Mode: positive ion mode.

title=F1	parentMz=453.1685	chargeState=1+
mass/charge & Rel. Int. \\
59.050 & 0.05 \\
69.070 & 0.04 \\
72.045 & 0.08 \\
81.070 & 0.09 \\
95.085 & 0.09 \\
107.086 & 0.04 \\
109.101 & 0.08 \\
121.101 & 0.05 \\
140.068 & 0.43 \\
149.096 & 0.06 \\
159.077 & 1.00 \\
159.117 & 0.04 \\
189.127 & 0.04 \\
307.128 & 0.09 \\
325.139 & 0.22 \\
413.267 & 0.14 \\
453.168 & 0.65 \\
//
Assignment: Small ions: 121.101 C9H13+, 109.101 C8H13+, 95.085 C7H11+, 81.070 C6H9+, 72.045 C3H6NO+. No formula scored well. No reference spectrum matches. RT = 4.8 min

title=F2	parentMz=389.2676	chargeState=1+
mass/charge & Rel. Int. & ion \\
81.070 & 0.18 & C6H9+ \\
95.086 & 0.14 & C7H11+ \\
107.085 & 0.14 & C8H11+ \\
114.091 & 0.17 &  \\
121.101 & 0.14 & C9H13+ \\
131.118 & 0.13 &  \\
145.101 & 0.29 & C11H13+ \\
147.117 & 0.66 & C11H15+ \\
149.096 & 0.15 & C10H13O+ \\
161.133 & 0.13 & C12H17+ \\
199.148 & 0.15 & C15H19+ \\
307.240 & 0.14 &  \\
325.252 & 1.00 & C23H33O+ (loss of CH2O2 + H2O) \\
326.255 & 0.31 &  \\
335.235 & 0.15 & C24H31O+ (loss of 3 H2O) \\
353.247 & 0.28 & C24H33O2+ (loss of 2 H2O) \\
371.258 & 0.56 & C24H35O3+ (loss of H2O) \\
372.258 & 0.16 &  \\
//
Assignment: Likely formula C24H36O4 ([M+H]+, ion C24H37O4+). Class: Steroids and steroid derivatives. Confidence 0.84. RT = 4.9 min.
Candidates for C24H36O4 [M+H]+, with the chance of each: 3,12-Diketocholanic acid, CC(CCC(=O)O)C1CCC2C3CCC4CC(=O)CCC4(C)C3CC(=O)C12C, p=48%; 7,12-Dioxo-5beta-cholan-24-oic acid, CC(CCC(=O)O)C1CCC2C3C(=O)CC4CCCCC4(C)C3CC(=O)C12C, p=4%; CC(CCC(=O)O)C1CCC2C3CCC4CCCC(=O)C4(C)C3CC(=O)C12C, p=4%; 3,7-Diketocholanic acid, CC(CCC(=O)O)C1CCC2C3C(=O)CC4CC(=O)CCC4(C)C3CCC12C, p=3%; other, p=41%

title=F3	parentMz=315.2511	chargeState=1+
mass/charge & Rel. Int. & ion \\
62.060 & 0.14 &  \\
67.055 & 0.35 & C5H7+ \\
69.070 & 0.16 & C5H9+ \\
71.086 & 0.14 & C5H11+ \\
81.070 & 0.60 & C6H9+ \\
93.070 & 0.15 & C7H9+ \\
95.086 & 0.56 & C7H11+ \\
105.034 & 0.13 & C7H5O+ \\
107.085 & 0.15 & C8H11+ \\
109.101 & 0.27 & C8H13+ \\
113.096 & 0.18 & C7H13O+ \\
121.101 & 0.19 & C9H13+ \\
123.117 & 0.18 & C9H15+ \\
135.117 & 0.14 & C10H15+ \\
147.117 & 0.16 & C11H15+ \\
149.060 & 1.00 &  \\
261.221 & 0.14 & C18H29O+ (loss of 3 H2O) \\
279.231 & 0.53 & C18H31O2+ (loss of 2 H2O) \\
//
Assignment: Likely formula C18H34O4 ([M+H]+, ion C18H35O4+). Confidence 0.75. RT = 4.9 min

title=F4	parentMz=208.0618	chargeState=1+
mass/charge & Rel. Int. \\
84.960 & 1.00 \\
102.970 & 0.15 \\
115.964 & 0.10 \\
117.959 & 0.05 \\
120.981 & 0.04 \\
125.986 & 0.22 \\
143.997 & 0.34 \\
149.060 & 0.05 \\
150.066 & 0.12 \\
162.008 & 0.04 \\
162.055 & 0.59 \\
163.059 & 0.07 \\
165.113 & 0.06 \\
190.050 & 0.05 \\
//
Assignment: Likely formula C10H9NO4 ([M+H]+, ion C10H10NO4+). Much of the strong signal is not assigned to this ion. RT = 4.9 min

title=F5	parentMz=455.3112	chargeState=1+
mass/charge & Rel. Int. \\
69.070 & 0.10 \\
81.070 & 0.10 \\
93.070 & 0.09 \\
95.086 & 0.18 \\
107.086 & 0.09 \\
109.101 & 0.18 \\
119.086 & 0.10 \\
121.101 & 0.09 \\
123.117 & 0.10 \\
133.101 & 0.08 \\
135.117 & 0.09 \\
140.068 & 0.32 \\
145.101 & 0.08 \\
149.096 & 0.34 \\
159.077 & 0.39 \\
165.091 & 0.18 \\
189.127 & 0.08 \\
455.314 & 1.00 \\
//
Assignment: Small ions: 145.101 C11H13+, 135.117 C10H15+, 133.101 C10H13+, 123.117 C9H15+, 121.101 C9H13+, 119.086 C9H11+, 109.101 C8H13+, 107.086 C8H11+, 95.086 C7H11+, 93.070 C7H9+, 81.070 C6H9+, 69.070 C5H9+. No formula scored well. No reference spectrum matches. RT = 4.9 min

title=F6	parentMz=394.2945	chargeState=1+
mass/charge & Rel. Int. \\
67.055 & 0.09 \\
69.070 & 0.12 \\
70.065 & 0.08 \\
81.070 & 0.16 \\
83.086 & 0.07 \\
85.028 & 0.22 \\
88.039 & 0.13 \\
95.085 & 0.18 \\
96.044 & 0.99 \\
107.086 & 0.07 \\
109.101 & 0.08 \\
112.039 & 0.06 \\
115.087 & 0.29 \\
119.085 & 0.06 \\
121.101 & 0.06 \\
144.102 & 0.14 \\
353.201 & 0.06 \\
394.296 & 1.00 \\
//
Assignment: Formula candidates: C23H40NO4+ (score 0.66, explains 89%). Under C23H40NO4+: peaks explained: 144.102 C7H14NO2+, 121.101 C9H13+, 119.085 C9H11+, 112.039 C5H6NO2+, 109.101 C8H13+, 107.086 C8H11+, 96.044 C5H6NO+, 95.085 C7H11+, 88.039 C3H6NO2+, 85.028 C4H5O2+, 83.086 C6H11+, 81.070 C6H9+, 70.065 C4H8N+, 69.070 C5H9+, 67.055 C5H7+. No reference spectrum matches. RT = 4.9 min

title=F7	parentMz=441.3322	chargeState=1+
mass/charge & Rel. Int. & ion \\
57.070 & 0.09 & C4H9+ \\
69.070 & 0.10 & C5H9+ \\
81.070 & 0.18 & C6H9+ \\
85.028 & 0.34 & C4H5O2+ \\
86.097 & 0.23 & C5H12N+ \\
93.070 & 0.08 & C7H9+ \\
95.086 & 0.20 & C7H11+ \\
109.101 & 0.15 & C8H13+ \\
121.101 & 0.08 & C9H13+ \\
123.117 & 0.09 & C9H15+ \\
132.102 & 0.14 & C6H14NO2+ \\
135.116 & 0.08 & C10H15+ \\
149.096 & 1.00 & C10H13O+ \\
150.100 & 0.14 &  \\
151.075 & 0.08 & C9H11O2+ \\
189.127 & 0.20 & C13H17O+ \\
299.257 & 0.47 & C18H35O3+ \\
300.261 & 0.14 &  \\
//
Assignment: Best ion formula, uncertain: C24H45N2O5+. This ion alone may not settle the call. Confidence 0.59. RT = 4.9 min

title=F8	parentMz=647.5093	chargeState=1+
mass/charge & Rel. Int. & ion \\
67.055 & 0.15 & C5H7+ \\
81.070 & 0.31 & C6H9+ \\
95.086 & 0.34 & C7H11+ \\
107.085 & 0.06 & C8H11+ \\
109.101 & 0.23 & C8H13+ \\
121.101 & 0.11 & C9H13+ \\
123.117 & 0.16 & C9H15+ \\
133.101 & 0.06 & C10H13+ \\
135.117 & 0.10 & C10H15+ \\
137.132 & 0.07 & C10H17+ \\
147.117 & 0.08 & C11H15+ \\
161.132 & 0.09 & C12H17+ \\
243.210 & 0.11 & C18H27+ \\
261.221 & 0.26 & C18H29O+ \\
279.231 & 1.00 & C18H31O2+ \\
280.235 & 0.17 &  \\
297.242 & 0.46 & C18H33O3+ \\
298.245 & 0.08 &  \\
//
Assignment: Best ion formula, uncertain: C36H71O9+. This ion alone may not settle the call. Confidence 0.83. RT = 4.9 min

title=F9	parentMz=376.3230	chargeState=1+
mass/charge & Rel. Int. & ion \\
81.070 & 0.36 & C6H9+ \\
91.054 & 0.20 & C7H7+ \\
95.085 & 0.33 & C7H11+ \\
96.044 & 0.19 & C5H6NO+ \\
107.085 & 0.26 & C8H11+ \\
109.101 & 0.29 & C8H13+ \\
121.101 & 0.32 & C9H13+ \\
133.101 & 0.19 & C10H13+ \\
135.117 & 0.45 & C10H15+ \\
147.117 & 0.34 & C11H15+ \\
149.133 & 0.25 & C11H17+ \\
161.132 & 0.29 & C12H17+ \\
175.148 & 0.22 & C13H19+ \\
215.179 & 0.20 & C16H23+ \\
339.268 & 0.26 &  \\
357.279 & 1.00 &  \\
358.282 & 0.42 &  \\
376.321 & 0.20 & precursor \\
//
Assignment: Likely formula C24H42NO2 ([M]+, ion C24H42NO2+). Confidence 0.80. RT = 4.9 min

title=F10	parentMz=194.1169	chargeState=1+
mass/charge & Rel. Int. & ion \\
58.066 & 0.15 & C3H8N+ \\
81.070 & 0.32 & C6H9+ \\
93.070 & 0.15 & C7H9+ \\
95.049 & 0.37 & C6H7O+ (loss of C5H9NO) \\
95.085 & 0.11 & C7H11+ (loss of C4H5NO2) \\
107.085 & 0.09 & C8H11+ (loss of C3H5NO2) \\
123.080 & 0.07 & C8H11O+ (loss of C3H5NO) \\
133.101 & 0.11 & C10H13+ (loss of CH3NO2) \\
135.044 & 0.52 & C8H7O2+ (loss of C3H9N) \\
135.117 & 0.42 & C10H15+ (loss of CHNO2) \\
138.066 & 0.06 &  \\
149.060 & 0.14 & C9H9O2+ (loss of C2H7N) \\
149.133 & 0.07 &  \\
159.117 & 0.08 &  \\
167.070 & 0.59 &  \\
177.055 & 0.10 &  \\
177.127 & 0.13 &  \\
194.117 & 1.00 & precursor \\
//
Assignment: Ion formula C11H16NO2+; adduct and structure open. Confidence 0.94. RT = 4.9 min

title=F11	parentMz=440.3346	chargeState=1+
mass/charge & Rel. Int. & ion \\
69.070 & 0.10 & C5H9+ \\
81.070 & 0.18 & C6H9+ \\
85.028 & 0.36 & C4H5O2+ \\
95.086 & 0.19 & C7H11+ \\
109.101 & 0.21 & C8H13+ \\
119.085 & 0.09 & C9H11+ \\
121.101 & 0.14 & C9H13+ \\
123.117 & 0.10 & C9H15+ \\
133.101 & 0.10 & C10H13+ \\
135.117 & 0.10 & C10H15+ \\
149.096 & 1.00 & C10H13O+ \\
159.117 & 0.09 & C12H15+ \\
165.091 & 0.10 & C10H13O2+ \\
185.132 & 0.13 & C14H17+ \\
189.127 & 0.22 & C13H17O+ \\
299.257 & 0.50 & C18H35O3+ \\
300.261 & 0.11 &  \\
440.337 & 0.24 & precursor \\
//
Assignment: Best ion formula, uncertain: C25H46NO5+. Confidence 0.74. RT = 4.9 min

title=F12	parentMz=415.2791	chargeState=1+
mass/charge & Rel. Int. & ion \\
81.070 & 0.04 & C6H9+ \\
95.085 & 0.05 & C7H11+ \\
107.085 & 0.05 & C8H11+ \\
109.101 & 0.04 & C8H13+ \\
119.085 & 0.30 & C9H11+ \\
121.101 & 0.04 & C9H13+ \\
133.101 & 0.03 & C10H13+ \\
135.117 & 0.06 & C10H15+ \\
147.117 & 0.05 & C11H15+ \\
149.132 & 0.04 & C11H17+ \\
159.117 & 0.03 & C12H15+ \\
161.133 & 0.05 & C12H17+ \\
175.148 & 0.03 & C13H19+ \\
339.268 & 0.04 &  \\
355.263 & 0.03 & C24H35O2+ (loss of H5NaO2) \\
357.279 & 0.25 & C24H37O2+ (loss of H3NaO2) \\
397.309 & 0.06 &  \\
415.281 & 1.00 & precursor \\
//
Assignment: Tentatively Deoxycholic acid, CC(CCC(=O)O)C1CCC2C3CCC4CC(O)CCC4(C)C3CC(O)C12C (C24H40O4, [M+Na]+). Confidence 0.63. RT = 5.0 min.
Candidates for C24H40O4 [M+Na]+, with the chance of each: Deoxycholic acid, CC(CCC(=O)O)C1CCC2C3CCC4CC(O)CCC4(C)C3CC(O)C12C, p=63%; other, p=37%

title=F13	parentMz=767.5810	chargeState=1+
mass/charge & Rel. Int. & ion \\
81.070 & 0.09 & C6H9+ \\
95.086 & 0.09 & C7H11+ \\
109.101 & 0.07 & C8H13+ \\
121.101 & 0.06 & C9H13+ \\
135.117 & 0.09 & C10H15+ \\
147.117 & 0.07 & C11H15+ \\
149.133 & 0.06 & C11H17+ \\
161.133 & 0.07 & C12H17+ \\
175.148 & 0.06 & C13H19+ \\
195.138 & 0.07 & C12H19O2+ \\
215.180 & 0.09 & C16H23+ \\
221.154 & 0.06 & C14H21O2+ \\
243.211 & 0.06 & C18H27+ \\
293.247 & 0.06 & C19H33O2+ \\
321.257 & 0.06 & C24H33+ \\
339.268 & 0.14 & C24H35O+ \\
357.279 & 1.00 & C24H37O2+ \\
358.282 & 0.24 &  \\
//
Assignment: [M+H]+ of C48H78O7; a weak lead is CC(CCC(=O)OC1CCC2(C)C(CCC3C2CC(O)C2(C)C(C(C)CCC(=O)O)CCC32)C1)C1CCC2C3CCC4CC(O)CCC4(C)C3CC(O)C12C or something close to it. Class: Steroids and steroid derivatives. Confidence 0.51. RT = 5.0 min

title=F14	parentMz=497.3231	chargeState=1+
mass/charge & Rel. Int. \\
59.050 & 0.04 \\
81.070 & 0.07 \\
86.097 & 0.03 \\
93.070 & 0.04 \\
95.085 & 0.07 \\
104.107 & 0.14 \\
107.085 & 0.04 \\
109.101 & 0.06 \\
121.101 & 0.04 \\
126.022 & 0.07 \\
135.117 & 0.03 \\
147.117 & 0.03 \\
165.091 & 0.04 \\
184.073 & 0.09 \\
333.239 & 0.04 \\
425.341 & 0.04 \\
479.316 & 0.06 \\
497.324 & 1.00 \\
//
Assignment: Small ions: 147.117 C11H15+, 135.117 C10H15+, 121.101 C9H13+, 109.101 C8H13+, 107.085 C8H11+, 104.107 C5H14NO+, 95.085 C7H11+, 93.070 C7H9+, 86.097 C5H12N+, 81.070 C6H9+, 59.050 C3H7O+. Possible markers: 104.107 (choline). No formula scored well. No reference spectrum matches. RT = 5.0 min

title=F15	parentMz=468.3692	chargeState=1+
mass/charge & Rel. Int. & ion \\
81.070 & 0.09 & C6H9+ \\
95.086 & 0.09 & C7H11+ \\
107.085 & 0.10 & C8H11+ \\
109.101 & 0.08 & C8H13+ \\
119.085 & 0.09 & C9H11+ \\
121.101 & 0.08 & C9H13+ \\
133.101 & 0.09 & C10H13+ \\
145.028 & 0.07 & C9H5O2+ \\
145.101 & 0.11 & C11H13+ \\
147.117 & 0.10 & C11H15+ \\
159.117 & 0.13 & C12H15+ \\
161.133 & 0.08 & C12H17+ \\
177.054 & 0.17 & C10H9O3+ \\
213.163 & 0.08 & C16H21+ \\
397.310 & 1.00 & C27H41O2+ (loss of H9NO3) \\
398.313 & 0.32 &  \\
415.321 & 0.56 & C27H43O3+ (loss of 2 H2O + NH3) \\
416.324 & 0.19 &  \\
//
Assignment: Likely trihydroxycholestanoic acid, CC(CCCC(C)C1CCC2C3C(O)CC4CC(O)CCC4(C)C3CC(O)C12C)C(=O)O (C27H46O5, [M+NH4]+). Class: Steroids and steroid derivatives. Confidence 0.76. RT = 5.0 min.
Candidates for C27H46O5 [M+NH4]+, with the chance of each: trihydroxycholestanoic acid, CC(CCCC(C)C1CCC2C3C(O)CC4CC(O)CCC4(C)C3CC(O)C12C)C(=O)O, p=76%; CC(CCCC(C)C1CC(O)C2C3C(O)CC4CC(O)CCC4(C)C3CCC12C)C(=O)O, p=3%; other, p=21%

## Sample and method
Organism: Mus musculus
MS platform: Q Exactive
Study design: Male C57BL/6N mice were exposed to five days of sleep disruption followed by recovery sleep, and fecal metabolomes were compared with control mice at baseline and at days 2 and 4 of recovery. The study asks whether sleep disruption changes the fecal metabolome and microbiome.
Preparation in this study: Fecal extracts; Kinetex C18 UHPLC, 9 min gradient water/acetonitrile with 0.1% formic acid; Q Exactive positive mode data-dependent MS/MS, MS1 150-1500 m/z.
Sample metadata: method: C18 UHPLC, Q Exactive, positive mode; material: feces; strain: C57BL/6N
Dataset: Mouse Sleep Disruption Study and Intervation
